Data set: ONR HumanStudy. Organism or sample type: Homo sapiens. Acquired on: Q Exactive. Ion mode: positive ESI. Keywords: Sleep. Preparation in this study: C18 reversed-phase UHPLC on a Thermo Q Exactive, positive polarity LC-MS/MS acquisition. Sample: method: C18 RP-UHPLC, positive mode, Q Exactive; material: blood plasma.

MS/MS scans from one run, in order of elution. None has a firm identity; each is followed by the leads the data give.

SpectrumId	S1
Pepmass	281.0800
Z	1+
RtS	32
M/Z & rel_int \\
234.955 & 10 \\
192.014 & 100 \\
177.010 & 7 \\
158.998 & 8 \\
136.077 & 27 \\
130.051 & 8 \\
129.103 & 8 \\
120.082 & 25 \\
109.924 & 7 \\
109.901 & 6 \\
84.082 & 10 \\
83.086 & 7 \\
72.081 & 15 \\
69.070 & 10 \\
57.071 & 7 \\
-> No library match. No formula scored well. Fragments with one fitting formula: 136.077 C8H10NO+, 120.082 C8H10N+, 84.082 C5H10N+, 83.086 C6H11+, 72.081 C4H10N+, 69.070 C5H9+, 57.071 C4H9+. Often a marker: 136.077 (tyrosine immonium), 120.082 (phenylalanine immonium); isomers are possible.

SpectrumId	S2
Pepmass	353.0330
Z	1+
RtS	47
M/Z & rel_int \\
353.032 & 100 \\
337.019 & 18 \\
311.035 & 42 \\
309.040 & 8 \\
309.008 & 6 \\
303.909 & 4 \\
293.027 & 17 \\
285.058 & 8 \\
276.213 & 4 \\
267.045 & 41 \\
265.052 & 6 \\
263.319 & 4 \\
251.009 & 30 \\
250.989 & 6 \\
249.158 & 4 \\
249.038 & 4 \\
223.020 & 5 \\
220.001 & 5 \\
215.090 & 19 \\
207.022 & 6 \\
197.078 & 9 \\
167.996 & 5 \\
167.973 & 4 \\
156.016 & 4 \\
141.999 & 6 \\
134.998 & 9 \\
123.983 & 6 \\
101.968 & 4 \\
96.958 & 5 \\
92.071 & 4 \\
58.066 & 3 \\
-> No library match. No formula scored well. Fragments with one fitting formula: 92.071 C3H10NO2+, 58.066 C3H8N+.

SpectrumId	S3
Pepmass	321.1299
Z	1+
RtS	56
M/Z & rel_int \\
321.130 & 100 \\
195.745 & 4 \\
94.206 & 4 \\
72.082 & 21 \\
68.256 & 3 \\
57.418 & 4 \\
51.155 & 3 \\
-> Best ion formula, uncertain: C12H26KO7+. Another ion of the same compound would help confirm this.

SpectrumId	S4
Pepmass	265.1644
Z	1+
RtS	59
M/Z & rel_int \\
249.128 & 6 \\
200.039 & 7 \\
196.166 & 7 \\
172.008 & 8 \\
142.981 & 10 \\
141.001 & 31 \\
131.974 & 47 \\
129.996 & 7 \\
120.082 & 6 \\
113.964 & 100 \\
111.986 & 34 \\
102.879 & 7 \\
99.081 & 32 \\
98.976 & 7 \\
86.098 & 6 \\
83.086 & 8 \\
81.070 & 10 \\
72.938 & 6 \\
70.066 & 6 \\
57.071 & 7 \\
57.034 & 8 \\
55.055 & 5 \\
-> Composition C12H25O6+; not identified further. Another ion of the same compound would help confirm this. Some main peaks are unassigned, so the spectrum may be mixed.

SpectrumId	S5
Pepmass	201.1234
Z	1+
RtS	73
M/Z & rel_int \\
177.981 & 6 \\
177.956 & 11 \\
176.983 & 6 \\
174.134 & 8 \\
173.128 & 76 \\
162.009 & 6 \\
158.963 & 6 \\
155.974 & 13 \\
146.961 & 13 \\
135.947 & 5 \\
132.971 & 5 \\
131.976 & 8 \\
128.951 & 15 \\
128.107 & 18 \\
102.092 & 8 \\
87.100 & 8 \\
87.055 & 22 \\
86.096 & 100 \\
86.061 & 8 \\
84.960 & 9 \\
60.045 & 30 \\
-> C9H17N2O3+; most likely C9H16N2O3 as [M+H]+. No structure assigned. Likely class: Carboxylic acids and derivatives.
Peaks:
- 60.045 = C2H6NO+
- 86.061 = C4H8NO+
- 86.096 = C5H12N+
- 87.055 = C3H7N2O+
- 102.092 = C5H12NO+ loss of C4H5NO2
- 128.107 = C7H14NO+ loss of C2H3NO2
- 173.128 = C8H17N2O2+ loss of CO

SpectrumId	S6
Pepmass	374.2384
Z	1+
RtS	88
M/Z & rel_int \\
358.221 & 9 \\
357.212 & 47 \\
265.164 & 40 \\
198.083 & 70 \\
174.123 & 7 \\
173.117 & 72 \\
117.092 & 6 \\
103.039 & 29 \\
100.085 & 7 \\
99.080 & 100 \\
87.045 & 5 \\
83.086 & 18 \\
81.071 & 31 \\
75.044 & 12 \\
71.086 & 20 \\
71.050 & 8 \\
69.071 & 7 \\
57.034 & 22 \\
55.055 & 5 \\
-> Best ion formula, uncertain: C15H36NO9+. Another ion of the same compound would help confirm this.
Peaks:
- 55.055 = C4H7+
- 57.034 = C3H5O+
- 69.071 = C5H9+
- 71.050 = C4H7O+
- 71.086 = C5H11+
- 75.044 = C3H7O2+
- 81.071 = C6H9+
- 83.086 = C6H11+
- 87.045 = C4H7O2+
- 99.080 = C6H11O+
- 103.039 = C4H7O3+
- 173.117 = C9H17O3+
- 265.164 = C12H25O6+
- 357.212 = C15H33O9+ loss of NH3

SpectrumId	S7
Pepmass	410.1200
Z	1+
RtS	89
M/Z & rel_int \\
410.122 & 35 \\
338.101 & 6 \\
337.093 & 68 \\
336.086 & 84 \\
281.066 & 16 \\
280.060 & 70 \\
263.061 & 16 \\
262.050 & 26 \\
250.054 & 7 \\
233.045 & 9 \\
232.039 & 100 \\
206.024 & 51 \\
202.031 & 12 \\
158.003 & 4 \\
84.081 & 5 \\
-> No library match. Ranked ion formulas (unconfirmed): C18H24N3O4S2+ (91% of fragment height); C20H19F3NO5+ (91% of fragment height). Fragments with one fitting formula: 84.081 C5H10N+.

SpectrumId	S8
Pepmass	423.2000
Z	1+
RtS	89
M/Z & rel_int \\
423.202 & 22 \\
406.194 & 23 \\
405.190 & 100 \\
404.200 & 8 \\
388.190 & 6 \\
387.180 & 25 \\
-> Best ion formula, uncertain: C22H31O8+. Another ion of the same compound would help confirm this.
Peaks:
- 387.180 = C22H27O6+ loss of 2 H2O
- 405.190 = C22H29O7+ loss of H2O
- 423.202 = precursor

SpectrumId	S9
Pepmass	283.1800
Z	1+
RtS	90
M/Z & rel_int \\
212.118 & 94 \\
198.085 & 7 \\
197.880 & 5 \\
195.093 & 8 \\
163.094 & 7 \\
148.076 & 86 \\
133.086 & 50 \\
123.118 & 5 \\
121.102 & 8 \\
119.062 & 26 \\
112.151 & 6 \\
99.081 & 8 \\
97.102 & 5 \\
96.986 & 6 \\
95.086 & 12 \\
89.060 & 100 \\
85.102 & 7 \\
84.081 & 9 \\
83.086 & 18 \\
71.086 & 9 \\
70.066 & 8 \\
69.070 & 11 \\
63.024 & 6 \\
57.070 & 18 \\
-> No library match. No formula scored well. Fragments with one fitting formula: 123.118 C9H15+, 121.102 C9H13+, 97.102 C7H13+, 95.086 C7H11+, 89.060 C4H9O2+, 85.102 C6H13+, 84.081 C5H10N+, 83.086 C6H11+, 71.086 C5H11+, 70.066 C4H8N+, 69.070 C5H9+, 63.024 C5H3+, 57.070 C4H9+. Often a marker: 89.060 (polyethylene glycol unit); isomers are possible.

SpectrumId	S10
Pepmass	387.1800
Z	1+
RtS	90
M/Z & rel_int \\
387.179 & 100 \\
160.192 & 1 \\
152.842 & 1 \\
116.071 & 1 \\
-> Best ion formula, uncertain: C22H27O6+. Another ion of the same compound would help confirm this.

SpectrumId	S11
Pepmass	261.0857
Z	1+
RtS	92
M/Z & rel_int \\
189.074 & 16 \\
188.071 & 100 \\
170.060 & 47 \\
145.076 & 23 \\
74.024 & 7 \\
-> [M+H]+ of C13H12N2O4, probably O=C(O)C1Cc2c([nH]c3ccccc23)C(C(=O)O)N1.
Structure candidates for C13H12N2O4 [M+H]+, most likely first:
- O=C(O)C1Cc2c([nH]c3ccccc23)C(C(=O)O)N1, p=72%
- none of these, p=28%
Peaks:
- 74.024 = C2H4NO2+
- 145.076 = C9H9N2+
- 170.060 = C11H8NO+ loss of C2H5NO3
- 188.071 = C11H10NO2+ loss of C2H3NO2

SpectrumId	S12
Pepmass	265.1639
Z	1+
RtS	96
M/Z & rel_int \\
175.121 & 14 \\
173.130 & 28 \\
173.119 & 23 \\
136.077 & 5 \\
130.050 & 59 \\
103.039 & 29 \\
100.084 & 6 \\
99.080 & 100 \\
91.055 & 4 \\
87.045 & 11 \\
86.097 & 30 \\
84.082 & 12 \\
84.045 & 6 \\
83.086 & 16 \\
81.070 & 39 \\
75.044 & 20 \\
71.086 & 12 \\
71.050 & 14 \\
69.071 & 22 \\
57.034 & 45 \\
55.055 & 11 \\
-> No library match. No formula scored well. Fragments with one fitting formula: 103.039 C4H7O3+, 87.045 C4H7O2+, 86.097 C5H12N+, 84.082 C5H10N+, 84.045 C4H6NO+, 83.086 C6H11+, 81.070 C6H9+, 75.044 C3H7O2+, 71.086 C5H11+, 71.050 C4H7O+, 69.071 C5H9+, 57.034 C3H5O+, 55.055 C4H7+. Often a marker: 86.097 (leucine or isoleucine immonium); isomers are possible.

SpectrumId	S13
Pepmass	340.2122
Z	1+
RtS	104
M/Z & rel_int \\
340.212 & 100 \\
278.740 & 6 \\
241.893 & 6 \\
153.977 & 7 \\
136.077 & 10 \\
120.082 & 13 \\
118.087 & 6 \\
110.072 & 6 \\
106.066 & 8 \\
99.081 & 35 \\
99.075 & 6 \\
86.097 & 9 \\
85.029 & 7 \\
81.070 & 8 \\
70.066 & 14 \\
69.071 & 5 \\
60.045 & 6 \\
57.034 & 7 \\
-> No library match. Ranked ion formulas (unconfirmed): C18H30NO5+ (79% of fragment height). Assuming C18H30NO5+: assigned ions: 120.082 C8H10N+, 118.087 C5H12NO2+, 106.066 C7H8N+, 99.081 C6H11O+, 86.097 C5H12N+, 85.029 C4H5O2+, 81.070 C6H9+, 70.066 C4H8N+, 69.071 C5H9+, 60.045 C2H6NO+, 57.034 C3H5O+.

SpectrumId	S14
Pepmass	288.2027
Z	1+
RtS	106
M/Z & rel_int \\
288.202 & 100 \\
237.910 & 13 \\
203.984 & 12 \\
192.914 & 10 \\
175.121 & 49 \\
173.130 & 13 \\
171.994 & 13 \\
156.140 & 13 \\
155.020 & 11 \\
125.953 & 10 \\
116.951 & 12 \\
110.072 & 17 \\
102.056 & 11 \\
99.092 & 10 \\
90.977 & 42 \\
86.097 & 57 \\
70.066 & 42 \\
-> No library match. Ranked ion formulas (unconfirmed): C12H26N5O3+ (50% of fragment height). Fragments with one fitting formula: 99.092 C5H11N2+, 86.097 C5H12N+, 70.066 C4H8N+. Often a marker: 86.097 (leucine or isoleucine immonium), 70.066 (proline immonium); isomers are possible.

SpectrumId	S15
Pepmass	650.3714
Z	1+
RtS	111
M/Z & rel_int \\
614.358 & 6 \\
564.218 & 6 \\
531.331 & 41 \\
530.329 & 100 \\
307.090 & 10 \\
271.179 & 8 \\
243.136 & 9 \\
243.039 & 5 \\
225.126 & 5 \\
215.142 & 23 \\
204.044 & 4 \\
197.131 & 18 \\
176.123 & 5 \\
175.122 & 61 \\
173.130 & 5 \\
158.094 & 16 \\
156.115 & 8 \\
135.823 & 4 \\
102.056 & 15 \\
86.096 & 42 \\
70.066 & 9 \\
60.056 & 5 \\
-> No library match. No formula scored well. Fragments with one fitting formula: 102.056 C4H8NO2+, 86.096 C5H12N+, 70.066 C4H8N+. Often a marker: 86.096 (leucine or isoleucine immonium); isomers are possible.
